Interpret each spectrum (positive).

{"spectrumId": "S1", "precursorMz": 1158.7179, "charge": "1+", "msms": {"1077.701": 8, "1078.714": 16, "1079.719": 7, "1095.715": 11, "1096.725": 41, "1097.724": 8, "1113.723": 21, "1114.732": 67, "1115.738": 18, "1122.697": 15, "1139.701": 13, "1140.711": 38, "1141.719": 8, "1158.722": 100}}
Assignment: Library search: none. No formula scored well. Losses from the precursor: H2O to 1140.711, 2 H2O to 1122.697, CO2 to 1114.732. Retention 6.7 min.

{"spectrumId": "S2", "precursorMz": 1072.6873, "charge": "1+", "msms": {"968.678": [10, "C52H94N3O13+"], "978.665": [5, "C53H92N3O13+ loss of C2H6O4"], "992.677": [16, "C54H94N3O13+ loss of CH4O4"], "993.679": 5, "996.674": [13, "C53H94N3O14+ loss of C2H4O3"], "1010.688": [48, "C54H96N3O14+ loss of CH2O3"], "1011.692": 11, "1028.699": [100, "C54H98N3O15+ loss of CO2"], "1029.701": 24, "1036.668": [18, "C55H94N3O15+ loss of 2 H2O"], "1040.662": [10, "C54H94N3O16+ loss of CH4O"], "1054.678": [43, "C55H96N3O16+ loss of H2O"], "1055.681": 11, "1072.688": [100, "precursor"]}}
Assignment: C55H98N3O17+; most likely C55H97N3O17 as [M+H]+. No structure assigned. Estimated probability 0.88. Retention 6.7 min.

{"spectrumId": "S3", "precursorMz": 658.5152, "charge": "1+", "msms": {"304.300": 1, "329.295": 1, "343.311": [2, "C23H39N2+"], "360.337": [33, "C23H42N3+"], "361.341": 4, "460.390": 1, "602.477": 1, "658.516": [100, "precursor"]}}
Assignment: Tentative composition C39H68N3O5+. Estimated probability 0.51. Retention 6.8 min.

{"spectrumId": "S4", "precursorMz": 1138.6979, "charge": "1+", "msms": {"261.037": [13, "C11H10NaO6+"], "335.074": 11, "405.079": 5, "440.363": 8, "954.661": 8, "1040.680": 3, "1058.688": [16, "C56H97N3NaO14+ loss of CH4O4"], "1059.689": 6, "1076.699": [46, "C56H99N3NaO15+ loss of CH2O3"], "1077.703": 14, "1094.709": [100, "C56H101N3NaO16+ loss of CO2"], "1095.713": 34, "1120.686": [11, "C57H99N3NaO17+ loss of H2O"], "1138.700": [24, "precursor"]}}
Assignment: C57H101N3NaO18+; most likely C57H101N3O18 as [M+Na]+. No structure assigned. Estimated probability 0.75. Retention 6.8 min.
Ranked candidates for C57H101N3O18 [M+Na]+: Guanidylfungin B, CC(=CCCCCCNC(=N)N)CC(C)C1OC(=O)C(C)C(OC(=O)CC(=O)O)C=CC(C)C(O)CC(O)C(C)C(O)CCC(C)C(O)CC2(O)OC(CC(O)CC(O)CC(O)C(C)C(O)C(C)=CCCC1C)CC(O)C2O 0.14; CC(=CCCCCCNC(=N)N)CC(C)C1OC(=O)C(C)C(O)C=CC(C)C(O)CC(O)C(C)C(O)CCC(C)C(O)CC2(O)OC(CC(OC(=O)CC(=O)O)CC(O)CC(O)C(C)C(O)C(C)=CCCC1C)CC(O)C2O 0.04; none of these 0.82

{"spectrumId": "S5", "precursorMz": 1082.6742, "charge": "1+", "msms": {"859.580": [19, "C46H83O14+"], "860.596": 100, "886.609": 26, "904.619": 18, "916.624": 43, "934.629": 17, "946.633": 28, "960.644": 17, "964.645": 75, "1002.654": 31, "1020.669": [66, "C53H95N3NaO14+ loss of CH2O3"], "1037.680": 18, "1038.680": [80, "C53H97N3NaO15+ loss of CO2"], "1039.689": 24}}
Assignment: Tentative composition C54H97N3NaO17+. Another ion of the same compound would help confirm this. Estimated probability 0.70. Retention 6.8 min.

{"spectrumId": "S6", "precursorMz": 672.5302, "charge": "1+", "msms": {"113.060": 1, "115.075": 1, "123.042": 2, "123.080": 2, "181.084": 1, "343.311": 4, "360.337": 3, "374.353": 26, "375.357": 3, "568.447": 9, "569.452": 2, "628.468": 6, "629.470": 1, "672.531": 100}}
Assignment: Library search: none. Formula candidates: C40H70N3O5+ (score 0.17, explains 88%). Retention 6.8 min.

{"spectrumId": "S7", "precursorMz": 1082.6693, "charge": "1+", "msms": {"860.595": 100, "861.598": 26, "886.615": 39, "904.619": 23, "916.627": 38, "934.630": 24, "946.630": 39, "964.645": 91, "965.647": 40, "1002.659": [42, "C53H93N3NaO13+ loss of CH4O4"], "1020.669": [62, "C53H95N3NaO14+ loss of CH2O3"], "1037.685": 24, "1038.678": [90, "C53H97N3NaO15+ loss of CO2"], "1039.685": 33}}
Assignment: Tentative composition C54H97N3NaO17+. Another ion of the same compound would help confirm this. Estimated probability 0.64. Retention 6.8 min.

{"spectrumId": "S8", "precursorMz": 1060.6871, "charge": "1+", "msms": {"956.676": [8, "C51H94N3O13+"], "980.676": [17, "C53H94N3O13+ loss of CH4O4"], "997.675": 11, "998.686": [43, "C53H96N3O14+ loss of CH2O3"], "999.691": 11, "1015.686": [22, "C53H97N3O15+•"], "1016.697": [86, "C53H98N3O15+ loss of CO2"], "1017.701": 21, "1024.666": [17, "C54H94N3O15+ loss of 2 H2O"], "1025.670": 5, "1041.666": 8, "1042.676": [42, "C54H96N3O16+ loss of H2O"], "1043.680": 10, "1060.687": [100, "precursor"]}}
Assignment: Tentative composition C54H98N3O17+. Another ion of the same compound would help confirm this. Estimated probability 0.84. Retention 6.8 min.

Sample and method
Organism or sample type: Streptomyces sp.
Mass spectrometer: Q Exactive
Sample metadata: time: 14 days; extract: methanol; method: C18 reversed phase, positive mode DDA, Q Exactive; medium: ISP-2 agar; material: culture extract
Title: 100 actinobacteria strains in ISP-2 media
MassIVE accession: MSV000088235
